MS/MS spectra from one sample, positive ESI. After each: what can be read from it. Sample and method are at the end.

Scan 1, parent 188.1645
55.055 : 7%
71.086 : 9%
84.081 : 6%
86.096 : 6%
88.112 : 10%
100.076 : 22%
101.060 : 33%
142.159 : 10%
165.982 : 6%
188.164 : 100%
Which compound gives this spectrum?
Ion C10H22NO2+, likely [M+H]+ of C10H21NO2; structure open. Confidence 0.89. Retention time: 1.1 min.
Chance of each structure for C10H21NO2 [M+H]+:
- 5-(pentan-2-ylamino)pentanoic acid, CCCC(C)NCCCCC(=O)O: 0.05
- 3-methyl-2-(pentan-2-ylamino)butanoic acid, CCCC(C)NC(C(=O)O)C(C)C: 0.05
- none of these: 0.90
Assigned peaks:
- 188.164 = C10H22NO2+ (precursor)
- 142.159 = C9H20N+ (CH2O2 lost)
- 101.060 = C5H9O2+ (C5H13N lost)
- 100.076 = C5H10NO+ (C5H12O lost)
- 88.112 = C5H14N+
- 86.096 = C5H12N+
- 84.081 = C5H10N+
- 71.086 = C5H11+
- 55.055 = C4H7+

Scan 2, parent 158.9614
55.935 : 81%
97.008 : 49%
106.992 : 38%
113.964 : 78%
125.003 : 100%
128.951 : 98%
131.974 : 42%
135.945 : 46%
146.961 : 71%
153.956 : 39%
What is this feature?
Reads as inorganic or metal-containing ion. Confidence 0.80. Retention time: 1.1 min.

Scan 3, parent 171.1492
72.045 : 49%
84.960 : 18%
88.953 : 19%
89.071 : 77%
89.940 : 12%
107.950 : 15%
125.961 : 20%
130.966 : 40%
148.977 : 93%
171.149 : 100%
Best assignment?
Tentative composition C9H19N2O+. Retention time: 1.1 min.

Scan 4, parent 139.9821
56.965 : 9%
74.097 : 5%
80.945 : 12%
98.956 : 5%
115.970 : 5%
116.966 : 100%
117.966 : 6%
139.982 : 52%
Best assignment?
Reads as inorganic or metal-containing ion. A better scan would help confirm this. Confidence 0.78. Retention time: 1.2 min.

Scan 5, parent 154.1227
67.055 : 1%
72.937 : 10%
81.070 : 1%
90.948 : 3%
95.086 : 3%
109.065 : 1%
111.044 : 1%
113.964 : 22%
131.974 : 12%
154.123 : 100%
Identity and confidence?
Reads as inorganic or metal-containing ion. Confidence 0.80. Retention time: 1.2 min.

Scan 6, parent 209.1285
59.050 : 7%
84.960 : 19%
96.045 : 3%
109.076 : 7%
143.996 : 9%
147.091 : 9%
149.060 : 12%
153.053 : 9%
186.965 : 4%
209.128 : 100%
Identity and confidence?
Tentative composition C11H17N2O2+. A better scan would help confirm this. Confidence 0.90. Retention time: 1.3 min.
Assigned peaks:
- 209.128 = C11H17N2O2+ (precursor)
- 149.060 = C9H9O2+ (C2H8N2 lost)
- 147.091 = C9H11N2+ (C2H6O2 lost)
- 109.076 = C6H9N2+
- 96.045 = C5H6NO+
- 59.050 = C3H7O+

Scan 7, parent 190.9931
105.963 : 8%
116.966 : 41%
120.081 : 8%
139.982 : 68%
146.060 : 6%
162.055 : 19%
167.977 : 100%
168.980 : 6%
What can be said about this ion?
Reads as inorganic or metal-containing ion. Confidence 0.80. Retention time: 1.3 min.

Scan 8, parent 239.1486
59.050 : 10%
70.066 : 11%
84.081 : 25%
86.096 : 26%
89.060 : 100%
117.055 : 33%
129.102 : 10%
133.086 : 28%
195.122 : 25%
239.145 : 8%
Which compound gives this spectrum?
Fragments with one fitting formula: 89.060 C4H9O2+, 86.096 C5H12N+, 84.081 C5H10N+, 70.066 C4H8N+, 59.050 C3H7O+. Possible markers: 89.060 (polyethylene glycol unit), 86.096 (leucine or isoleucine immonium), 84.081 (lysine or pipecolate immonium). No formula scored well. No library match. Retention time: 1.3 min.

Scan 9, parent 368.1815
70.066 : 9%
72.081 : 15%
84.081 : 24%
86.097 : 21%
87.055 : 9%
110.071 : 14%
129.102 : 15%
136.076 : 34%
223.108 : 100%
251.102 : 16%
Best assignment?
Tentatively Ser-Tyr-Val, CC(C)C(NC(=O)C(Cc1ccc(O)cc1)NC(=O)C(N)CO)C(=O)O or a related isomer (C17H25N3O6, [M+H]+). Confidence 0.67. Retention time: 1.3 min.
Chance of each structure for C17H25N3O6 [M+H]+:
- Ser-Tyr-Val, CC(C)C(NC(=O)C(Cc1ccc(O)cc1)NC(=O)C(N)CO)C(=O)O: 0.67
- Tyr-Ser-Val, CC(C)C(NC(=O)C(CO)NC(=O)C(N)Cc1ccc(O)cc1)C(=O)O: 0.05
- none of these: 0.28
Assigned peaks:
- 251.102 = C12H15N2O4+
- 223.108 = C11H15N2O3+
- 136.076 = C8H10NO+
- 129.102 = C6H13N2O+
- 110.071 = C5H8N3+
- 87.055 = C3H7N2O+
- 86.097 = C5H12N+
- 84.081 = C5H10N+
- 72.081 = C4H10N+
- 70.066 = C4H8N+

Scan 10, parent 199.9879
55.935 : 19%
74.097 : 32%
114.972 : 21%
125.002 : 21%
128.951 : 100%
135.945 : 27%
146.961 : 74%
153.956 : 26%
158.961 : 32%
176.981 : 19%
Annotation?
Reads as inorganic or metal-containing ion. Confidence 0.80. Retention time: 1.3 min.

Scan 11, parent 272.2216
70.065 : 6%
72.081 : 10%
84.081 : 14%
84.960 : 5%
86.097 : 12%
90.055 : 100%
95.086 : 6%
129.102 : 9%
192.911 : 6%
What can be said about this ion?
Ion C15H30NO3+, likely [M+H]+ of C15H29NO3; structure open. Class: Carboxylic acids and derivatives. Confidence 0.98. Retention time: 1.3 min.
Chance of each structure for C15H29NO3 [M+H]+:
- 2-(dodecanoylamino)propanoic acid, CCCCCCCCCCCC(=O)NC(C)C(=O)O: 0.21
- N-Dodecanoyl-N-methylglycine, CCCCCCCCCCCC(=O)N(C)CC(=O)O: 0.05
- none of these: 0.74
Assigned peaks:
- 95.086 = C7H11+
- 90.055 = C3H8NO2+
- 86.097 = C5H12N+
- 84.081 = C5H10N+
- 72.081 = C4H10N+
- 70.065 = C4H8N+

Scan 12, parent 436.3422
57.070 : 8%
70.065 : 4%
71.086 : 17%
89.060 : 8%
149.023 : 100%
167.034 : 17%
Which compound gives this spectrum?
Ion C26H46NO4+, likely [M+NH4]+ of C26H42O4; structure open. Class: Benzene and substituted derivatives. Confidence 0.91. Retention time: 1.3 min.
Chance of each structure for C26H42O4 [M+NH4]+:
- Dinonyl phthalate, CCCCCCCCCOC(=O)c1ccccc1C(=O)OCCCCCCCCC: 0.11
- Octyl decyl phthalate, CCCCCCCCCCOC(=O)c1ccccc1C(=O)OCCCCCCCC: 0.05
- 1-O-heptyl 2-O-undecyl benzene-1,2-dicarboxylate, CCCCCCCCCCCOC(=O)c1ccccc1C(=O)OCCCCCCC: 0.04
- bis(2-ethylheptyl) benzene-1,2-dicarboxylate, CCCCCC(CC)COC(=O)c1ccccc1C(=O)OCC(CC)CCCCC: 0.03
- none of these: 0.77
Assigned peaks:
- 167.034 = C8H7O4+
- 149.023 = C8H5O3+
- 71.086 = C5H11+
- 57.070 = C4H9+

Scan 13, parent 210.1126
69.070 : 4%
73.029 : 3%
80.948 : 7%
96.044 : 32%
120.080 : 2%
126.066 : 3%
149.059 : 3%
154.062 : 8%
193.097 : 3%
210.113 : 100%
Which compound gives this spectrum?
Ion formula C11H16NO3+; adduct and structure open. A better scan would help confirm this. Confidence 0.97. Retention time: 1.3 min.
Assigned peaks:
- 210.113 = C11H16NO3+ (precursor)
- 154.062 = C8H10O3+•
- 149.059 = C9H9O2+ (C2H7NO lost)
- 120.080 = C8H10N+ (C3H6O3 lost)
- 96.044 = C5H6NO+
- 73.029 = C3H5O2+
- 69.070 = C5H9+

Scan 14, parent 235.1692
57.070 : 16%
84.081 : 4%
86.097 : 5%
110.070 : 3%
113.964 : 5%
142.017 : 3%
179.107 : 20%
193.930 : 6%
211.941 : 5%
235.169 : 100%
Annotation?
Neutral losses: C4H8 to 179.107. Fragments with one fitting formula: 86.097 C5H12N+, 84.081 C5H10N+, 57.070 C4H9+. Possible markers: 86.097 (leucine or isoleucine immonium), 84.081 (lysine or pipecolate immonium). No formula scored well. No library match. Retention time: 1.4 min.

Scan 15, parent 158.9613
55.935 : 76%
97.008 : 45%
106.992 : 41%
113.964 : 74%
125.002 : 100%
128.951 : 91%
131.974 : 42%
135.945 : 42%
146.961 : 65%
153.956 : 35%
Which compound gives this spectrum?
Reads as inorganic or metal-containing ion. Confidence 0.80. Retention time: 1.4 min.

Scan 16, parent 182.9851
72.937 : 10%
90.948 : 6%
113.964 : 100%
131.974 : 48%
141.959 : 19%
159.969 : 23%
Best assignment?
Reads as inorganic or metal-containing ion. Confidence 0.80. Retention time: 1.4 min.

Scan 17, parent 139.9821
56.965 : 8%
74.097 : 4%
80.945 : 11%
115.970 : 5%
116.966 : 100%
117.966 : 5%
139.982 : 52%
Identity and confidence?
Reads as inorganic or metal-containing ion. A better scan would help confirm this. Confidence 0.78. Retention time: 1.4 min.

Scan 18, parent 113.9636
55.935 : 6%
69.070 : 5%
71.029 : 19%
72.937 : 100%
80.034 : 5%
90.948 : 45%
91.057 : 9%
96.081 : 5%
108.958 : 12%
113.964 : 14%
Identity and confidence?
Probably not a sample metabolite as such: iron adduct ion, FeC2H4NO+. Confidence 0.97. Retention time: 1.4 min.

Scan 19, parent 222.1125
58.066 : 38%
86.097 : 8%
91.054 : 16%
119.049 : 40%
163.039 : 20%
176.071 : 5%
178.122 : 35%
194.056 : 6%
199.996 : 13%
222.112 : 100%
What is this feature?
Tentative composition C12H16NO3+. Confidence 0.77. Retention time: 1.4 min.
Assigned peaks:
- 222.112 = C12H16NO3+ (precursor)
- 178.122 = C11H16NO+ (CO2 lost)
- 176.071 = C10H10NO2+ (C2H6O lost)
- 163.039 = C9H7O3+ (C3H9N lost)
- 119.049 = C8H7O+
- 91.054 = C7H7+
- 86.097 = C5H12N+
- 58.066 = C3H8N+

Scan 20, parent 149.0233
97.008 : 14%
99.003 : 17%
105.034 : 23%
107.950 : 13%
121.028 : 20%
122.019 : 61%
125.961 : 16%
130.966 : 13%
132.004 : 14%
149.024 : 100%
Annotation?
Tentative composition C8H5O3+. The call may need more than this one scan. Retention time: 1.5 min.

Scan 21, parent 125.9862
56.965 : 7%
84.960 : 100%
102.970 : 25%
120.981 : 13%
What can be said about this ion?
Probably not a sample metabolite as such: calcium adduct ion, CaC3H4NO2+. Confidence 0.65. Retention time: 1.5 min.

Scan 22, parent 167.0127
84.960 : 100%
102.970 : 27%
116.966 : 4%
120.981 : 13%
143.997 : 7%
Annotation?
Reads as inorganic or metal-containing ion. Confidence 0.80. Retention time: 1.5 min.

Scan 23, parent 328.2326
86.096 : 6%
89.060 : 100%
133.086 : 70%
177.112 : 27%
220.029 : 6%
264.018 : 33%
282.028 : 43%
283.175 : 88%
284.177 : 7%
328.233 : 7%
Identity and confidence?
[M+NH4]+ of C14H30O7; best candidate, uncertain: CCOCCOCCOCCOCCOCCOCCO. Confidence 0.60. Retention time: 1.5 min.
Chance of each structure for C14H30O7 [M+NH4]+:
- CCOCCOCCOCCOCCOCCOCCO: 0.60
- none of these: 0.40
Assigned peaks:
- 328.233 = C14H34NO7+ (precursor)
- 283.175 = C12H27O7+ (C2H7N lost)
- 177.112 = C8H17O4+
- 133.086 = C6H13O3+
- 89.060 = C4H9O2+

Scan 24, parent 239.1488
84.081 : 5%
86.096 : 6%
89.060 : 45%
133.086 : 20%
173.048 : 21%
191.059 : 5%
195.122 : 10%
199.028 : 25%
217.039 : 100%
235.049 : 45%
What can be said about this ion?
Ion formula C10H23O6+; adduct and structure open. Much of the strong signal is not assigned to this ion. Retention time: 1.6 min.

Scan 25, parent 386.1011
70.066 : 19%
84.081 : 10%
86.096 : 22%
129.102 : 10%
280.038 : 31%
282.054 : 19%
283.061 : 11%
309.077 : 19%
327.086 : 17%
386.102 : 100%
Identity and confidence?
Fragments with one fitting formula: 86.096 C5H12N+, 84.081 C5H10N+, 70.066 C4H8N+. Possible markers: 86.096 (leucine or isoleucine immonium), 84.081 (lysine or pipecolate immonium), 70.066 (proline immonium). No formula scored well. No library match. Retention time: 1.6 min.

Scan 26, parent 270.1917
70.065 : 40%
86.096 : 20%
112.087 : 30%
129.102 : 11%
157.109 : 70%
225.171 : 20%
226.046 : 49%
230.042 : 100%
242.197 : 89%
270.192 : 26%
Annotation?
Ion C12H24N5O2+, likely [M+H]+ of C12H23N5O2; structure open. Class: Carboxylic acids and derivatives. A better scan would help confirm this. Confidence 0.85. Retention time: 1.6 min.
Chance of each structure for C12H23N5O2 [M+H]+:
- cyclo(L-Leu-Arg), CC(C)CC1NC(=O)C(CCCNC(=N)N)NC1=O: 0.44
- CCC(C)C1NC(=O)C(CCCNC(=N)N)NC1=O (in silico): 0.04
- none of these: 0.52
Assigned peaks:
- 270.192 = C12H24N5O2+ (precursor)
- 242.197 = C11H24N5O+ (CO lost)
- 225.171 = C11H21N4O+ (CH3NO lost)
- 157.109 = C6H13N4O+
- 129.102 = C6H13N2O+
- 112.087 = C5H10N3+
- 86.096 = C5H12N+
- 70.065 = C4H8N+

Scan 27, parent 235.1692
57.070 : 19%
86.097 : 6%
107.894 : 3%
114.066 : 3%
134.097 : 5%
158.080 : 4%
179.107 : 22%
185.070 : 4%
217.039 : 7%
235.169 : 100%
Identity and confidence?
Neutral losses: C4H8 to 179.107. Fragments with one fitting formula: 86.097 C5H12N+, 57.070 C4H9+. Possible markers: 86.097 (leucine or isoleucine immonium). No formula scored well. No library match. Retention time: 1.7 min.

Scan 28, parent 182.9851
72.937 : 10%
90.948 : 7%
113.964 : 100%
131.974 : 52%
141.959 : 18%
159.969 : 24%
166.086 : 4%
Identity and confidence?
Reads as inorganic or metal-containing ion. Confidence 0.80. Retention time: 1.7 min.

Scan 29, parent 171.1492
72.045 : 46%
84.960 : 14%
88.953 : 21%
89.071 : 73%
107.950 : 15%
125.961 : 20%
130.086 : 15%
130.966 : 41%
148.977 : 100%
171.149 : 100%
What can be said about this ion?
Tentative composition C9H19N2O+. Retention time: 1.7 min.

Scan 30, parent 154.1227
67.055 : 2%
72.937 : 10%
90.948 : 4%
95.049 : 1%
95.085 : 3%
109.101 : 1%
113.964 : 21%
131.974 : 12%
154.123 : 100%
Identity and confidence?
Ion formula C9H16NO+; adduct and structure open. Retention time: 1.7 min.

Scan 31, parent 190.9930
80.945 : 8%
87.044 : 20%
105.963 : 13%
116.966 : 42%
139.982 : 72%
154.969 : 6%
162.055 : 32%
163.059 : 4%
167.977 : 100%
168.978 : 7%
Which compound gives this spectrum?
Reads as inorganic or metal-containing ion. Confidence 0.80. Retention time: 1.7 min.

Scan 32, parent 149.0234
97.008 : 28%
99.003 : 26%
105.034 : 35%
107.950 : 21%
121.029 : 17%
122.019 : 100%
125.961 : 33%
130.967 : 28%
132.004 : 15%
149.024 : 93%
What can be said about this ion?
Tentative composition C8H5O3+. The call may need more than this one scan. Retention time: 1.7 min.

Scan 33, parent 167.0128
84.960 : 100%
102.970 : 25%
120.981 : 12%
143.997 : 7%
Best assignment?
Reads as inorganic or metal-containing ion. Confidence 0.80. Retention time: 1.8 min.

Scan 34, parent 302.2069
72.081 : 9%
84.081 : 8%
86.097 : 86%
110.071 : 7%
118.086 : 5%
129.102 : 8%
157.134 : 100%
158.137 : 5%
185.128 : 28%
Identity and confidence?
Tentatively Ala-Ile-Val, CCC(C)C(NC(=O)C(C)N)C(=O)NC(C(=O)O)C(C)C or a related isomer (C14H27N3O4, [M+H]+). Confidence 0.58. Retention time: 1.9 min.
Chance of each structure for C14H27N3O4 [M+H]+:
- Ala-Ile-Val, CCC(C)C(NC(=O)C(C)N)C(=O)NC(C(=O)O)C(C)C: 0.58
- Ala-Leu-Val, CC(C)CC(NC(=O)C(C)N)C(=O)NC(C(=O)O)C(C)C: 0.06
- none of these: 0.36
Assigned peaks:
- 185.128 = C9H17N2O2+
- 157.134 = C8H17N2O+
- 129.102 = C6H13N2O+
- 118.086 = C5H12NO2+
- 110.071 = C5H8N3+
- 86.097 = C5H12N+
- 84.081 = C5H10N+
- 72.081 = C4H10N+

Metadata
Organism: Homo sapiens
Mass spectrometer: Q Exactive
Method: C18 RP UHPLC positive, Q Exactive
Treatment: stored in buffer
Material: stool
Project: Neurogerm Core buffer-stored samples.
Repository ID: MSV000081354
